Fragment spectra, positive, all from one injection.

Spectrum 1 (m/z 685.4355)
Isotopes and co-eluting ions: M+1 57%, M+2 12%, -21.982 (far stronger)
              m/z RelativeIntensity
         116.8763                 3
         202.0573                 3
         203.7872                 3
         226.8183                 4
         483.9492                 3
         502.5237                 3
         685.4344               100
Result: Composition C42H63NaO4P+; not identified further. Another ion of the same compound would help confirm this. Retention time: 1216 s. Energy setting: 25.

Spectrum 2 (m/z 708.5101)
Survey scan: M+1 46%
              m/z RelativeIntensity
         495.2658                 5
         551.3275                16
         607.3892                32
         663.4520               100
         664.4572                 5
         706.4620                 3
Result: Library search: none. Ranked ion formulas (unconfirmed): C44H71NO4P+ (score 0.41, explains 73%). Retention time: 1222 s. Energy setting: 25.

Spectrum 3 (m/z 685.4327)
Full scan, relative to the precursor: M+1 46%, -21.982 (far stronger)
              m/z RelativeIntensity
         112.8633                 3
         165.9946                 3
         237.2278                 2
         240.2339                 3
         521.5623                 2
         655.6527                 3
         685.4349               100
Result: Tentative composition C42H63NaO4P+. Another ion of the same compound would help confirm this. Retention time: 1223 s. Energy setting: 25.

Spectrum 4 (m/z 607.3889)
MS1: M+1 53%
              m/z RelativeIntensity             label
         376.7132                11
         412.2696                11
         495.2628                45 C30H40O4P+ loss of C8H16
         541.6104                11
         551.3249                92 C34H48O4P+ loss of C4H8
         552.3370                13
         605.5286                55
         607.3896               100 C38H56O4P+ (precursor)
Result: Tentative composition C38H56O4P+. Retention time: 1224 s. Energy setting: 25.

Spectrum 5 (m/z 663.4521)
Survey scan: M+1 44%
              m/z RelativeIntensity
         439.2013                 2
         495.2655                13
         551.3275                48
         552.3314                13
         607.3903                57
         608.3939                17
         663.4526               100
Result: Likely Tris(2,4-di-tert-butylphenyl)phosphate, CC(C)(C)c1ccc(OP(=O)(Oc2ccc(C(C)(C)C)cc2C(C)(C)C)Oc2ccc(C(C)(C)C)cc2C(C)(C)C)c(C(C)(C)C)c1 (C42H63O4P, [M+H]+). Retention time: 1230 s. Energy setting: 25.

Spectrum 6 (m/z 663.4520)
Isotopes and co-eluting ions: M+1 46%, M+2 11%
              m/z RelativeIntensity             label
         495.2647                16 C30H40O4P+ loss of C12H24
         551.3264                40 C34H48O4P+ loss of C8H16
         552.3307                 8
         607.3888                52 C38H56O4P+ loss of C4H8
         608.3923                15
         663.4515               100 C42H64O4P+ (precursor)
Result: Likely Tris(2,4-di-tert-butylphenyl)phosphate, CC(C)(C)c1ccc(OP(=O)(Oc2ccc(C(C)(C)C)cc2C(C)(C)C)Oc2ccc(C(C)(C)C)cc2C(C)(C)C)c(C(C)(C)C)c1 (C42H63O4P, [M+H]+). This scan alone may not settle the call. Retention time: 1235 s. Energy setting: 25.
Chance of each structure for C42H63O4P [M+H]+: Tris(2,4-di-tert-butylphenyl)phosphate, CC(C)(C)c1ccc(OP(=O)(Oc2ccc(C(C)(C)C)cc2C(C)(C)C)Oc2ccc(C(C)(C)C)cc2C(C)(C)C)c(C(C)(C)C)c1 0.74; tris(3,5-ditert-butylphenyl) phosphate, CC(C)(C)c1cc(OP(=O)(Oc2cc(C(C)(C)C)cc(C(C)(C)C)c2)Oc2cc(C(C)(C)C)cc(C(C)(C)C)c2)cc(C(C)(C)C)c1 0.04; none of these 0.22

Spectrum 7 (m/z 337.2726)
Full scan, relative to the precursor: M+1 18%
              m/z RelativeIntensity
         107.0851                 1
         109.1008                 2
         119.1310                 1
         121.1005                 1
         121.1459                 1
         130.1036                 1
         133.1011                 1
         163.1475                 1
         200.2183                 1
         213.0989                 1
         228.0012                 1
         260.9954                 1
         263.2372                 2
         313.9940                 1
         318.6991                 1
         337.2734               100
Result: Composition C21H37O3+; not identified further. This scan alone may not settle the call. Retention time: 1239 s. Energy setting: 25.

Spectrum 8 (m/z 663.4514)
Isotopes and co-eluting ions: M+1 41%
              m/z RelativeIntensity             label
         241.8580                 2
         336.3691                 2
         439.2036                 5
         495.2654                22
         551.3274                44 C34H48O4P+ loss of C8H16
         552.3257                 8
         573.7100                 3
         607.3898                53 C38H56O4P+ loss of C4H8
         608.3951                13
         610.3248                 2
         663.4518               100 C42H64O4P+ (precursor)
Result: Likely Tris(2,4-di-tert-butylphenyl)phosphate, CC(C)(C)c1ccc(OP(=O)(Oc2ccc(C(C)(C)C)cc2C(C)(C)C)Oc2ccc(C(C)(C)C)cc2C(C)(C)C)c(C(C)(C)C)c1 (C42H63O4P, [M+H]+). Retention time: 1241 s. Energy setting: 25.
Chance of each structure for C42H63O4P [M+H]+: Tris(2,4-di-tert-butylphenyl)phosphate, CC(C)(C)c1ccc(OP(=O)(Oc2ccc(C(C)(C)C)cc2C(C)(C)C)Oc2ccc(C(C)(C)C)cc2C(C)(C)C)c(C(C)(C)C)c1 0.87; none of these 0.13

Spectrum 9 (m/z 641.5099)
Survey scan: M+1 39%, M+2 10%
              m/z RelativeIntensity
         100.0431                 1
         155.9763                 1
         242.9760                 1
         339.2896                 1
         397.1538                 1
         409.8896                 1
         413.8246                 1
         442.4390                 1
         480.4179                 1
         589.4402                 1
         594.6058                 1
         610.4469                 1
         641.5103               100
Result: Composition C39H70NaO5+; not identified further. This scan alone may not settle the call. Retention time: 1242 s. Energy setting: 25.

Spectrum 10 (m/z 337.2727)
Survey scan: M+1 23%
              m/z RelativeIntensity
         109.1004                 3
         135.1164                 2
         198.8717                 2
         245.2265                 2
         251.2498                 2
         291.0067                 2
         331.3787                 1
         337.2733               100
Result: Tentative composition C21H37O3+. Retention time: 1244 s. Energy setting: 25.

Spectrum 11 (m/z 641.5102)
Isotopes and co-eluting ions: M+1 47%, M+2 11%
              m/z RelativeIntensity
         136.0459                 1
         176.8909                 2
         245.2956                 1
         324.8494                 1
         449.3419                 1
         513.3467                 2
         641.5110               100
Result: Tentative composition C39H70NaO5+. This scan alone may not settle the call. Retention time: 1247 s. Energy setting: 25.

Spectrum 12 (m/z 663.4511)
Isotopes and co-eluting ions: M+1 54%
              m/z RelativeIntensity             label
         149.1865                 5
         212.2123                 5
         280.0076                 5
         285.3057                 5
         312.0850                 4
         366.2971                 5
         410.1428                 5
         439.2006                10      C26H32O4P+
         486.8611                 5
         495.2655                37
         551.3264                56 C34H48O4P+ loss of C8H16
         552.3301                10
         607.3885                60 C38H56O4P+ loss of C4H8
         608.4008                 8
         663.4515               100 C42H64O4P+ (precursor)
Result: Tentatively Tris(2,4-di-tert-butylphenyl)phosphate, CC(C)(C)c1ccc(OP(=O)(Oc2ccc(C(C)(C)C)cc2C(C)(C)C)Oc2ccc(C(C)(C)C)cc2C(C)(C)C)c(C(C)(C)C)c1 or a related isomer (C42H63O4P, [M+H]+). Retention time: 1251 s. Energy setting: 25.
Chance of each structure for C42H63O4P [M+H]+: Tris(2,4-di-tert-butylphenyl)phosphate, CC(C)(C)c1ccc(OP(=O)(Oc2ccc(C(C)(C)C)cc2C(C)(C)C)Oc2ccc(C(C)(C)C)cc2C(C)(C)C)c(C(C)(C)C)c1 0.38; none of these 0.62

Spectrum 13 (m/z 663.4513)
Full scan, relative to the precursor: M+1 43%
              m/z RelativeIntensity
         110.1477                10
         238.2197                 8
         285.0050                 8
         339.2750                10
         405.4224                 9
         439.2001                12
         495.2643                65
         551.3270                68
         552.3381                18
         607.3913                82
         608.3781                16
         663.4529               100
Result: Composition C42H64O4P+; not identified further. This scan alone may not settle the call. Retention time: 1255 s. Energy setting: 25.

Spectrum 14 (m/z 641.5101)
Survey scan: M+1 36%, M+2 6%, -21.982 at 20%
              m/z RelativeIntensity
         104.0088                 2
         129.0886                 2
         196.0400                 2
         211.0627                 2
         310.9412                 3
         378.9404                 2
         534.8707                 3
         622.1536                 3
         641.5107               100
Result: Tentative composition C39H70NaO5+. Another ion of the same compound would help confirm this. Retention time: 1259 s. Energy setting: 25.

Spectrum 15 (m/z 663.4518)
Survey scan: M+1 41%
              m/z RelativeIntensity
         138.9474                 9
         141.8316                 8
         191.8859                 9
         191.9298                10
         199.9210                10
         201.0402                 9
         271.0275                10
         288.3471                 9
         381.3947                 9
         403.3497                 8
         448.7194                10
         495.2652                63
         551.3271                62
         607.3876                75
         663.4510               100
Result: Composition C42H64O4P+; not identified further. This scan alone may not settle the call. Retention time: 1260 s. Energy setting: 25.

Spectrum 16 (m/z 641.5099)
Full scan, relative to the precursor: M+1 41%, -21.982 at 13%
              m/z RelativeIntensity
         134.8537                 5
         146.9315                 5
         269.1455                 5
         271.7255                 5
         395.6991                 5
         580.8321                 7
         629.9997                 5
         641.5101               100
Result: Likely inorganic or metal-containing ion. Retention time: 1265 s. Energy setting: 25.

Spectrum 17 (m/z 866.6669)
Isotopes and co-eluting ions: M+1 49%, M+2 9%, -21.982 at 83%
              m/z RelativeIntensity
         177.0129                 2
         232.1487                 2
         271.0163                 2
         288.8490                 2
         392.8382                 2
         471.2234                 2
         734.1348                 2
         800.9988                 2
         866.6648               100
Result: Composition C48H93NNaO10+; not identified further. Another ion of the same compound would help confirm this. Retention time: 1267 s. Energy setting: 25.

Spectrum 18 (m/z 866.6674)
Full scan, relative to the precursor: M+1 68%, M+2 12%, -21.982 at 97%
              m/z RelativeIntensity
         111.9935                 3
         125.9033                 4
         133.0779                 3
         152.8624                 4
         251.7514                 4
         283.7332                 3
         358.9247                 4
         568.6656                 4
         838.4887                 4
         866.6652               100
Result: Tentative composition C48H93NNaO10+. Another ion of the same compound would help confirm this. Retention time: 1271 s. Energy setting: 25.

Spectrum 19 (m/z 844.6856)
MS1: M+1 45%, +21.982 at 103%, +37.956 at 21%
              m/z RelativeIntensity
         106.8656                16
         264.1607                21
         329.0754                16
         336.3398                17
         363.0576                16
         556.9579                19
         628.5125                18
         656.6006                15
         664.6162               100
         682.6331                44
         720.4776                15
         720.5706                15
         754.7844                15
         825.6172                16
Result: Composition C48H94NO10+; not identified further. Retention time: 1272 s. Energy setting: 25.

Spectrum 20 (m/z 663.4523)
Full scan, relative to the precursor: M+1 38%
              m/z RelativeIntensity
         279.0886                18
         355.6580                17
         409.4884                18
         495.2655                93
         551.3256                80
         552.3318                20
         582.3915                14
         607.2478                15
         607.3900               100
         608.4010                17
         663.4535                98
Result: Likely Tris(2,4-di-tert-butylphenyl)phosphate, CC(C)(C)c1ccc(OP(=O)(Oc2ccc(C(C)(C)C)cc2C(C)(C)C)Oc2ccc(C(C)(C)C)cc2C(C)(C)C)c(C(C)(C)C)c1 (C42H63O4P, [M+H]+). Retention time: 1273 s. Energy setting: 25.

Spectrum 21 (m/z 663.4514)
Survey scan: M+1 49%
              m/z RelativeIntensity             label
         108.8651                11
         184.9795                11
         264.1755                11
         281.0072                11
         314.2746                12
         495.2664                78
         551.3266                63 C34H48O4P+ loss of C8H16
         607.3892                72 C38H56O4P+ loss of C4H8
         663.4509               100 C42H64O4P+ (precursor)
Result: Composition C42H64O4P+; not identified further. This scan alone may not settle the call. Retention time: 1275 s. Energy setting: 25.

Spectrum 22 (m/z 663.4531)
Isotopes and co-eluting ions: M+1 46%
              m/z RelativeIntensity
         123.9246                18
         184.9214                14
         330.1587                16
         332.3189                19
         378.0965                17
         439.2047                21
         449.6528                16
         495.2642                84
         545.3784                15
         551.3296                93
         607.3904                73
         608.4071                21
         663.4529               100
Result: Composition C42H64O4P+; not identified further. This scan alone may not settle the call. Retention time: 1279 s. Energy setting: 25.

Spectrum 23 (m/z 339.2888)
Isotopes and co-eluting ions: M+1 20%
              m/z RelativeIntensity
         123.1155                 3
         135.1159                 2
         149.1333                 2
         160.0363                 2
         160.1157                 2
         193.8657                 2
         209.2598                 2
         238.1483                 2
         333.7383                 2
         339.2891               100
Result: Tentative composition C21H39O3+. Retention time: 1289 s. Energy setting: 25.

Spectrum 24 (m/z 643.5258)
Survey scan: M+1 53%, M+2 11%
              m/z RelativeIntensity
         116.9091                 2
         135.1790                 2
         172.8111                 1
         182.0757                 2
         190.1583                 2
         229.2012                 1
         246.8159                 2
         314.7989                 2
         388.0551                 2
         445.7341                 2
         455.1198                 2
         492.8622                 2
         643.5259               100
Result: Tentative composition C39H72NaO5+. This scan alone may not settle the call. Retention time: 1293 s. Energy setting: 25.

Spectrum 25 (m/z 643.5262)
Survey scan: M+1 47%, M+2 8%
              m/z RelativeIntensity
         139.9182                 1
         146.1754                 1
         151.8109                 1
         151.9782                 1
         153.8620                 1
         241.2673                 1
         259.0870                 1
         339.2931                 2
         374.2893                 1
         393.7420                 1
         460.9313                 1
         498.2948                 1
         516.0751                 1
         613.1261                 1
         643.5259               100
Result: Composition C39H72NaO5+; not identified further. Another ion of the same compound would help confirm this. Retention time: 1296 s. Energy setting: 25.

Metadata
Source: Hevea spruceana
MS platform: Thermo LTQ XL
Study design: Latex lipidomes of six Hevea species and varieties were compared to find lipid differences that may underlie latex properties. H. brasiliensis was compared with related Hevea species, using three biological replicates per sample.
Sample: method: positive mode, reversed phase C18; material: latex; sample source: Latex; chromatography: Reversed phase; CERI L-column3 C18 Metal-Free column (100 x 2mm, 2µm); species: H. spruceana
Data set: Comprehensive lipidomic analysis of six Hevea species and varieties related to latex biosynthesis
